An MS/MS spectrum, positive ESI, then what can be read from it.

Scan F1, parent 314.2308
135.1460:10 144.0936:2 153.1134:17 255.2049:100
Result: Best ion formula, uncertain: C17H32NO4+. This scan alone may not settle the call. Some main peaks are unassigned, so the spectrum may be mixed. Eluted at 648 s.

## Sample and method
Species: Homo sapiens
Acquired on: LTQ Orbitrap Velos (Thermo Scientific)
Sample: material: maternal plasma
Title: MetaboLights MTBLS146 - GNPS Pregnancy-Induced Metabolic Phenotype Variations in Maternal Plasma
Tags: Homo sapiens
MassIVE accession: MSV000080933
